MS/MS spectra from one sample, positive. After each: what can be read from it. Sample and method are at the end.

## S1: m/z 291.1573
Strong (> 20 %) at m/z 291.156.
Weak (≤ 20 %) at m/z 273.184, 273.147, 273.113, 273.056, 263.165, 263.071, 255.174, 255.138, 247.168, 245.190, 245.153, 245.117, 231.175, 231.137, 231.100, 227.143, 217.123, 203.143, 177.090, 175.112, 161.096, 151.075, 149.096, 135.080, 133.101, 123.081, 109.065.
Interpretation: Mass differences fit H2O to 273.147, CO2 to 247.168, CH2O2 to 245.153, C2H4O2 to 231.137. Low-mass fragments fit 151.075 C9H11O2+, 135.080 C9H11O+. tR 397 s.

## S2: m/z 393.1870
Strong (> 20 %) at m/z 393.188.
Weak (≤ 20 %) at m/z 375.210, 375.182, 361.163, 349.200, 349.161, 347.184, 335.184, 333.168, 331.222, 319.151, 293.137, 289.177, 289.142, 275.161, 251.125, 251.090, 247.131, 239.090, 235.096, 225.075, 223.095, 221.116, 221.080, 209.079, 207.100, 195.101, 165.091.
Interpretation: Best ion formula, uncertain: C19H30NaO7+. This scan alone may not settle the call. tR 407 s.
Peaks: 393.188 = C19H30NaO7+ precursor; 349.161 = C17H26NaO6+ (loss of C2H4O); 335.184 = C19H27O5+ (loss of H3NaO2); 333.168 = C19H25O5+ (loss of H5NaO2); 293.137 = C16H21O5+; 289.177 = C16H26NaO3+; 289.142 = C17H21O4+; 275.161 = C15H24NaO3+; 251.125 = C12H20NaO4+; 251.090 = C13H15O5+; 247.131 = C15H19O3+; 239.090 = C12H15O5+; 235.096 = C13H15O4+; 225.075 = C11H13O5+; 223.095 = C12H15O4+; 221.116 = C13H17O3+; 221.080 = C12H13O4+; 209.079 = C11H13O4+; 207.100 = C12H15O3+; 195.101 = C11H15O3+; 165.091 = C10H13O2+

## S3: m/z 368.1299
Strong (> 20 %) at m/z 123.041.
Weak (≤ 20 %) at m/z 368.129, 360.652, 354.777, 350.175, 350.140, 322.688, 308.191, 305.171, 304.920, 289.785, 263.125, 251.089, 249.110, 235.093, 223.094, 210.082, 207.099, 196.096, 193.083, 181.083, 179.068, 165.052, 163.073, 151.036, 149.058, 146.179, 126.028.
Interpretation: Tentative formulas, best first: C15H23NNaO8+ (score 0.24, explains 61%). tR 414 s.

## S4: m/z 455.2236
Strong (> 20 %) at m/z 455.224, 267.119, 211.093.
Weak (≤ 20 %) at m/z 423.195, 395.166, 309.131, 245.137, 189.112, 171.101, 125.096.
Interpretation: Best ion formula, uncertain: C21H36NaO9+. tR 408 s.
Peaks: 455.224 = C21H36NaO9+ precursor; 309.131 = C14H22NaO6+; 267.119 = C12H20NaO5+; 245.137 = C12H21O5+; 211.093 = C9H16NaO4+; 189.112 = C9H17O4+

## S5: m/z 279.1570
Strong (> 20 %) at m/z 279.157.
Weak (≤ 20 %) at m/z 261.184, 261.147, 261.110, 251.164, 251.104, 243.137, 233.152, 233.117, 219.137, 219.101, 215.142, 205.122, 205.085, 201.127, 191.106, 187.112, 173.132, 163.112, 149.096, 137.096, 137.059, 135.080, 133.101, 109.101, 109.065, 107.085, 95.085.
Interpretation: Mass differences fit H2O to 261.147, CH2O2 to 233.152, C2H4O2 to 219.137, CH2O2 + H2O to 215.142. Low-mass fragments fit 173.132 C13H17+, 149.096 C10H13O+, 137.096 C9H13O+, 137.059 C8H9O2+, 135.080 C9H11O+, 133.101 C10H13+, 109.101 C8H13+, 109.065 C7H9O+, 107.085 C8H11+, 95.085 C7H11+. Tentative formulas, best first: C11H24ClN4O2+ (score 0.14, explains 70%). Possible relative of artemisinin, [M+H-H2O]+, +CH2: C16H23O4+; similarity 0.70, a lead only. tR 402 s.

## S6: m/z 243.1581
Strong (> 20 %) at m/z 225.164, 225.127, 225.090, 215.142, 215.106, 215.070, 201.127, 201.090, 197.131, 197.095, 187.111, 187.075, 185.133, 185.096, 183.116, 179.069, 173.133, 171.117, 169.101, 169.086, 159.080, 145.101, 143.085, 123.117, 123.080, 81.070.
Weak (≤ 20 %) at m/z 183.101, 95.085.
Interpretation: Ion formula C13H23O4+; adduct and structure open. Another ion of the same compound would help confirm this. tR 405 s.

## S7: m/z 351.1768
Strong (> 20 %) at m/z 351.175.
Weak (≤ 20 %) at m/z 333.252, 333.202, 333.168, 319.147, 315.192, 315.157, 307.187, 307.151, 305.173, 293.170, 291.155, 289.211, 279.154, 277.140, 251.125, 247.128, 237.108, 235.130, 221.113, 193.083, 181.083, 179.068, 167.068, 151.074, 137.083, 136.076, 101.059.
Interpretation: Best ion formula, uncertain: C17H28NaO6+. tR 400 s.
Peaks: 351.175 = C17H28NaO6+ precursor; 307.187 = C16H28NaO4+ (loss of CO2); 291.155 = C15H24NaO4+ (loss of C2H4O2); 277.140 = C14H22NaO4+ (loss of C3H6O2); 251.125 = C12H20NaO4+; 237.108 = C11H18NaO4+; 235.130 = C12H20NaO3+; 221.113 = C11H18NaO3+; 193.083 = C9H14NaO3+; 181.083 = C8H14NaO3+; 179.068 = C8H12NaO3+; 167.068 = C7H12NaO3+; 151.074 = C9H11O2+; 101.059 = C5H9O2+

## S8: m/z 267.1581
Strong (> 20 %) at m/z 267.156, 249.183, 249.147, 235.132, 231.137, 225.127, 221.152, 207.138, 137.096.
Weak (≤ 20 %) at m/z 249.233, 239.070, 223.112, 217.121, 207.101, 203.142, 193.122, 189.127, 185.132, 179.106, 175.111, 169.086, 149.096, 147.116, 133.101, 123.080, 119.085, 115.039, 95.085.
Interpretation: Mass differences fit H2O to 249.147, CH4O to 235.132, 2 H2O to 231.137, C2H4O2 to 207.138. Low-mass fragments fit 149.096 C10H13O+, 147.116 C11H15+, 137.096 C9H13O+, 133.101 C10H13+, 123.080 C8H11O+, 119.085 C9H11+, 115.039 C5H7O3+, 95.085 C7H11+. tR 402 s.

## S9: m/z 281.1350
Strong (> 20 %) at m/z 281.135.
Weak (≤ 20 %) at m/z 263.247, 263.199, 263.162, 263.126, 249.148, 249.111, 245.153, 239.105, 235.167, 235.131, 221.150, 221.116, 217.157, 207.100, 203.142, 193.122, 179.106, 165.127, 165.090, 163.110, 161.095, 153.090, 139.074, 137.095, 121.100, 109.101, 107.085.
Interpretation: Best ion formula, uncertain: C13H22NaO5+. This spectrum alone may not be enough to confirm it. tR 412 s.

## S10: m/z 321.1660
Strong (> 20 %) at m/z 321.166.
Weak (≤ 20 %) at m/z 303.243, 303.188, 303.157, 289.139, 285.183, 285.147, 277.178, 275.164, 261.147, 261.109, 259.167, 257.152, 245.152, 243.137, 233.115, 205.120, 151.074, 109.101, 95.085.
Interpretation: C16H26NaO5+; most likely C16H26O5 as [M+Na]+. No structure assigned. tR 397 s.

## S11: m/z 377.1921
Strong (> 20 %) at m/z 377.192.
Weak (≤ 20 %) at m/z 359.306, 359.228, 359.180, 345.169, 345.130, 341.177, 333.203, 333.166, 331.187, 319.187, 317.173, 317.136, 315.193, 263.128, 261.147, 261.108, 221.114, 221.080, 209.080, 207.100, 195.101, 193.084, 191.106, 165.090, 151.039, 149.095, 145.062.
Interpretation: Ion formula C19H30NaO6+; adduct and structure open. tR 406 s.
Peaks: 377.192 = C19H30NaO6+ precursor; 333.203 = C18H30NaO4+ (loss of CO2); 333.166 = C17H26NaO5+ (loss of C2H4O); 331.187 = C18H28NaO4+ (loss of CH2O2); 319.187 = C17H28NaO4+ (loss of C2H2O2); 317.173 = C19H25O4+ (loss of H5NaO2); 261.147 = C16H21O3+; 261.108 = C13H18NaO4+; 221.114 = C11H18NaO3+; 221.080 = C12H13O4+; 209.080 = C11H13O4+; 207.100 = C12H15O3+; 195.101 = C11H15O3+; 193.084 = C11H13O3+; 191.106 = C12H15O2+; 165.090 = C10H13O2+; 151.039 = C8H7O3+; 149.095 = C10H13O+; 145.062 = C8H10NaO+

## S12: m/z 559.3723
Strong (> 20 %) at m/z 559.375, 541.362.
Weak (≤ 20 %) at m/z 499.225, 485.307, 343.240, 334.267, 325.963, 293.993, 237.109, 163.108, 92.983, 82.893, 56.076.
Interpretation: C32H51N2O6+; most likely C32H50N2O6 as [M+H]+. No structure assigned. This scan alone may not settle the call. tR 409 s.
Peaks: 559.375 = C32H51N2O6+ precursor; 541.362 = C32H49N2O5+ (loss of H2O); 163.108 = C6H15N2O3+

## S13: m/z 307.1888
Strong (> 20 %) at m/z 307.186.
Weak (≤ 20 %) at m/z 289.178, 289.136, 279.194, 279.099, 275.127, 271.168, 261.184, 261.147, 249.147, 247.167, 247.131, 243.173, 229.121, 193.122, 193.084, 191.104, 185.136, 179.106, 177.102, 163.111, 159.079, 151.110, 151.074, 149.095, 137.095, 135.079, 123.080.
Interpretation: Mass differences fit H2O to 289.178, 2 H2O to 271.168, CH2O2 to 261.184, C2H4O2 to 247.167. Low-mass fragments fit 163.111 C11H15O+, 149.095 C10H13O+, 123.080 C8H11O+. tR 421 s.

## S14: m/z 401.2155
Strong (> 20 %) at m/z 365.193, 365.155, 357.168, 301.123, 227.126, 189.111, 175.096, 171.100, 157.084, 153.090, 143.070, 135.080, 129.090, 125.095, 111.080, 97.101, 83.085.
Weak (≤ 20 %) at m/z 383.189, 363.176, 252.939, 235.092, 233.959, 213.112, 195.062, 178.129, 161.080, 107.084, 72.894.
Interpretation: Best ion formula, uncertain: C20H33O8+. tR 390 s.
Peaks: 227.126 = C12H19O4+; 213.112 = C11H17O4+; 189.111 = C9H17O4+; 175.096 = C8H15O4+; 171.100 = C9H15O3+; 161.080 = C7H13O4+; 157.084 = C8H13O3+; 153.090 = C9H13O2+; 143.070 = C7H11O3+; 135.080 = C9H11O+; 129.090 = C7H13O2+; 125.095 = C8H13O+; 111.080 = C7H11O+; 107.084 = C8H11+; 97.101 = C7H13+; 83.085 = C6H11+

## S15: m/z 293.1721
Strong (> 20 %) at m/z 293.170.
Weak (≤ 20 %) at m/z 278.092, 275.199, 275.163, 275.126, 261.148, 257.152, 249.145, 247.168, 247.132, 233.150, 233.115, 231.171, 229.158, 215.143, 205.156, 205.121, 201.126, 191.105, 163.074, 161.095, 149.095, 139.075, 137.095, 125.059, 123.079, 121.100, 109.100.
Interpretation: Best ion formula, uncertain: C15H26NaO4+. This scan alone may not settle the call. tR 407 s.

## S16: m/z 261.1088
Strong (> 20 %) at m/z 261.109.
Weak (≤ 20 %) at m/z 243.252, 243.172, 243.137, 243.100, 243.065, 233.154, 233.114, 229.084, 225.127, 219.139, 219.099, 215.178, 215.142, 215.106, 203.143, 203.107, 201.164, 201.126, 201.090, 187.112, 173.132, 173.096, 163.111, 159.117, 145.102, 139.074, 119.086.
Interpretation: Best ion formula, uncertain: C13H18NaO4+. This scan alone may not settle the call. tR 399 s.

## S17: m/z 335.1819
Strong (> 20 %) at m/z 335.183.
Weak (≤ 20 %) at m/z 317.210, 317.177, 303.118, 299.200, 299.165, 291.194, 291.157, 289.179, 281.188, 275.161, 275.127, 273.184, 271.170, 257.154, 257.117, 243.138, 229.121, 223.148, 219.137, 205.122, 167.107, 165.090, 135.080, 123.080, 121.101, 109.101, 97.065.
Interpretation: Best ion formula, uncertain: C17H28NaO5+. This scan alone may not settle the call. tR 423 s.

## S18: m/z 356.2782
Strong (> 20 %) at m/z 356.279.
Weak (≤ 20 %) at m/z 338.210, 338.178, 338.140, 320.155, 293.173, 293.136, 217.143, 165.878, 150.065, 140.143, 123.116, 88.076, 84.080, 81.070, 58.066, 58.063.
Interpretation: C20H38NO4+; most likely C20H37NO4 as [M+H]+. No structure assigned. This scan alone may not settle the call. tR 390 s.
Possible structures for C20H37NO4 [M+H]+ (probability): COC(=O)CCCCCCCCC(=O)OC1CC(C)(C)NC(C)(C)C1 (in silico), p=0.16; something else, p=0.84
Peaks: 356.279 = C20H38NO4+ precursor; 217.143 = C11H21O4+; 140.143 = C9H18N+; 123.116 = C9H15+; 88.076 = C4H10NO+; 84.080 = C5H10N+; 81.070 = C6H9+; 58.066 = C3H8N+

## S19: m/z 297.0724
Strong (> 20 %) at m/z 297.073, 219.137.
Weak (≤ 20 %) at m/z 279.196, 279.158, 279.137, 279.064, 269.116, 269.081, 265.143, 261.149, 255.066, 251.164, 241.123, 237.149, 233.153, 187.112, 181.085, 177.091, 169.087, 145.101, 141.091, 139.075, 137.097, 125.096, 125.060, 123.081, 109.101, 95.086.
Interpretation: Ion formula C15H14NaO5+; adduct and structure open. Another ion of the same compound would help confirm this. tR 394 s.

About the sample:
Source given for the study: environmental samples
Mass spectrometer: LTQ Orbitrap Elite
Study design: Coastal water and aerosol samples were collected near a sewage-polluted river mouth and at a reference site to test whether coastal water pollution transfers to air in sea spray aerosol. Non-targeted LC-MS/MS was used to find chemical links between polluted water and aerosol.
Material: sea spray aerosol on filter
Study: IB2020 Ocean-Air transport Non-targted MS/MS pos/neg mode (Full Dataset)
